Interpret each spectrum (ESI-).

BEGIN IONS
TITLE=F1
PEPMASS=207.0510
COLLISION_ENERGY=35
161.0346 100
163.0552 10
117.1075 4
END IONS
Ion formula C7H11O7-; adduct and structure open. A better scan would help confirm this. Some main peaks are unassigned, so the spectrum may be mixed. Retention 1315 s.

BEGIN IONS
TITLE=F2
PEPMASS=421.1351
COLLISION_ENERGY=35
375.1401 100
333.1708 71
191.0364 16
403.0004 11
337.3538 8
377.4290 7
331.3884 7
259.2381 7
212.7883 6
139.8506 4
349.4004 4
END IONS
Best ion formula, uncertain: C17H25O12-. Another ion of the same compound would help confirm this. Some main peaks are unassigned, so the spectrum may be mixed. Retention 1324 s.

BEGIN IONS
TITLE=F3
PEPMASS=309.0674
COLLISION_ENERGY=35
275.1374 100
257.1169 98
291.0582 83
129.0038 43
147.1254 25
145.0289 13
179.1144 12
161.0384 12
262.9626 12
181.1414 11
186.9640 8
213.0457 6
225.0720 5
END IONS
Losses from the precursor: H2O to 291.0582, C6H12O6 to 129.0038. Formula: undetermined. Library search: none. The spectrum may be mixed. Retention 1324 s.

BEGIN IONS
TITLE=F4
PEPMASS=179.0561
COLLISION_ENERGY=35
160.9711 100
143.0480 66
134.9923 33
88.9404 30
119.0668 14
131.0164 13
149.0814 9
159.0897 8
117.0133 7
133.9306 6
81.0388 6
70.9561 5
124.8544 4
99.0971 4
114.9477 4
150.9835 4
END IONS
Best ion formula, uncertain: C6H11O6-. A better scan would help confirm this. Some main peaks are unassigned, so the spectrum may be mixed. Retention 1347 s.

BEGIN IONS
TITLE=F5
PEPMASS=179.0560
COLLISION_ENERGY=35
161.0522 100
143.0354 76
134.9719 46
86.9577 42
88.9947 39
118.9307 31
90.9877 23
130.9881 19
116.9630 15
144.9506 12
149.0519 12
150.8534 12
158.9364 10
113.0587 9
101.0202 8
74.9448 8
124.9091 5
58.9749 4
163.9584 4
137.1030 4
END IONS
Best ion formula, uncertain: C6H11O6-. Some main peaks are unassigned, so the spectrum may be mixed. Retention 1379 s.

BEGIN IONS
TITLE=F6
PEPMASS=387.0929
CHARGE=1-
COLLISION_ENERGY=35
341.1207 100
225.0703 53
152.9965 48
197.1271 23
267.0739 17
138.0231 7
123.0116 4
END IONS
Best ion formula, uncertain: C16H19O11-. A better scan would help confirm this. Some main peaks are unassigned, so the spectrum may be mixed. Retention 1382 s.

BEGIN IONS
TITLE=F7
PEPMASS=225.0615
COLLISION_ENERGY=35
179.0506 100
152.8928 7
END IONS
Best ion formula, uncertain: C7H13O8-. Some main peaks are unassigned, so the spectrum may be mixed. Retention 1389 s.

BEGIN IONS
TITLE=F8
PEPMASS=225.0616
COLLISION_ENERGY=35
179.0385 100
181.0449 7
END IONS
Ion formula C7H13O8-; adduct and structure open. A better scan would help confirm this. Some main peaks are unassigned, so the spectrum may be mixed. Retention 1422 s.

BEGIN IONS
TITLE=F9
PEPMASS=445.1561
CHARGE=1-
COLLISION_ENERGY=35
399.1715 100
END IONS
Best ion formula, uncertain: C16H29O14-. A better scan would help confirm this. Some main peaks are unassigned, so the spectrum may be mixed. Retention 1432 s.

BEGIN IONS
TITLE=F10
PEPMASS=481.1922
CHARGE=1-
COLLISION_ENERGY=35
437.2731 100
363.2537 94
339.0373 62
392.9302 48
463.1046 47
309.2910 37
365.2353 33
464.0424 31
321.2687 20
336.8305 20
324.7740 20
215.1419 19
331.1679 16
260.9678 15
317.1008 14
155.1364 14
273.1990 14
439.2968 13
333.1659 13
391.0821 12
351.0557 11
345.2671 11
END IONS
Best ion formula, uncertain: C20H33O13-. A better scan would help confirm this. Some main peaks are unassigned, so the spectrum may be mixed. Retention 1460 s.

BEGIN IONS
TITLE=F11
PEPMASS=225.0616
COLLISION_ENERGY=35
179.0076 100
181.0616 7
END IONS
Best ion formula, uncertain: C7H13O8-. A better scan would help confirm this. Some main peaks are unassigned, so the spectrum may be mixed. The spectrum may be mixed. Retention 1463 s.

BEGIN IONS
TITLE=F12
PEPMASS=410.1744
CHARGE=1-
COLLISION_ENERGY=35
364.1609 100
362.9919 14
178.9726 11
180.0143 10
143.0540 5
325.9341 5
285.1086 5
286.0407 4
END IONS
Best ion formula, uncertain: C17H29O11-. What was isolated is the M+1 isotope of that ion. Retention 1468 s.

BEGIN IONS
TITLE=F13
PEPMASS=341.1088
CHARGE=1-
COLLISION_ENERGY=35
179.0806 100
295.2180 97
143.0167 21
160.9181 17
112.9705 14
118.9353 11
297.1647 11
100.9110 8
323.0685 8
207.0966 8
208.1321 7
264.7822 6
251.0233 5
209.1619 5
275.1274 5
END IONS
Best ion formula, uncertain: C12H21O11-. A better scan would help confirm this. Some main peaks are unassigned, so the spectrum may be mixed. Retention 1473 s.

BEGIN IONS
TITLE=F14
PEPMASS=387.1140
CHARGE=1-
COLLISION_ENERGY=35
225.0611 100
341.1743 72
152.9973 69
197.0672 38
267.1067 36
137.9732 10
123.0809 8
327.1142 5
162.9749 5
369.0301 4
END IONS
Best ion formula, uncertain: C13H23O13-. The spectrum may be mixed. Retention 1480 s.

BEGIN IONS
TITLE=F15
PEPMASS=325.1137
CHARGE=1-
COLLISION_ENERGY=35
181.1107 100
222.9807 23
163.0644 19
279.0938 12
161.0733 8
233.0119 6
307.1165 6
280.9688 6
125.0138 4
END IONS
Best ion formula, uncertain: C12H21O10-. A better scan would help confirm this. Some main peaks are unassigned, so the spectrum may be mixed. Retention 1486 s.

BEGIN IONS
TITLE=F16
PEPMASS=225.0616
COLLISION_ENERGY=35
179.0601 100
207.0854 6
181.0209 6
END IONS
Best ion formula, uncertain: C7H13O8-. A better scan would help confirm this. Some main peaks are unassigned, so the spectrum may be mixed. Retention 1503 s.

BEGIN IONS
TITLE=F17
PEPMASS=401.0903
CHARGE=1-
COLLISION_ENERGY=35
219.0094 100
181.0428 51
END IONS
Candidate ion formulas, none certain: C11H22N4O8PS- (score 0.12, explains 70%). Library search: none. Retention 1507 s.

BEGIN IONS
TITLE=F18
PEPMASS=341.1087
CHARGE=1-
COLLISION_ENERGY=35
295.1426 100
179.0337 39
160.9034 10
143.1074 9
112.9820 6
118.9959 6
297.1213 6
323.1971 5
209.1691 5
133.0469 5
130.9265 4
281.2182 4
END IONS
Best ion formula, uncertain: C12H21O11-. Another ion of the same compound would help confirm this. Some main peaks are unassigned, so the spectrum may be mixed. Retention 1509 s.

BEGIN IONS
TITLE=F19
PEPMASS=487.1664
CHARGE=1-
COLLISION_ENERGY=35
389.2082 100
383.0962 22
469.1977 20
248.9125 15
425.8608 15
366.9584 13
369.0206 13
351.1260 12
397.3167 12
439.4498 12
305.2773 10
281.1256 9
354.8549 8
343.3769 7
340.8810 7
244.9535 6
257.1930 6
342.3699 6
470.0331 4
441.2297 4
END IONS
Best ion formula, uncertain: C18H31O15-. A better scan would help confirm this. Some main peaks are unassigned, so the spectrum may be mixed. Retention 1510 s.

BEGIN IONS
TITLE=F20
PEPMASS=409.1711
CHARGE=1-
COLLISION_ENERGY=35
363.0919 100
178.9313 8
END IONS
Ion formula C17H29O11-; adduct and structure open. A better scan would help confirm this. Some main peaks are unassigned, so the spectrum may be mixed. Retention 1517 s.

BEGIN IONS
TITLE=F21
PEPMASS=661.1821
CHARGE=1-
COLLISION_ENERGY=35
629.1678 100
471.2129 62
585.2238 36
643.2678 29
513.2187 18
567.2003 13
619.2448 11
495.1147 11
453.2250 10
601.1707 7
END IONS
Best ion formula, uncertain: C22H36F3O19-. Another ion of the same compound would help confirm this. Some main peaks are unassigned, so the spectrum may be mixed. Retention 1521 s.

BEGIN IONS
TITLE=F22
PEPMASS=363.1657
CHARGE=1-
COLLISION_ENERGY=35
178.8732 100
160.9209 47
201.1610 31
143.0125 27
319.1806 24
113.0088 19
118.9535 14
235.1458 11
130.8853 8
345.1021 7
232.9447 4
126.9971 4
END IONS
Best ion formula, uncertain: C16H27O9-. Another ion of the same compound would help confirm this. Some main peaks are unassigned, so the spectrum may be mixed. Retention 1543 s.

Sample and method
Listed for the study as a whole: Petroselinum crispum, blank sample
Acquired on: LTQ-FT (Thermo Fisher Scientific)
Sample metadata: tissue: shoot; cultivar: Paramount; organism: Petroselinum crispum
Data set: LC-MS analysis of parsley
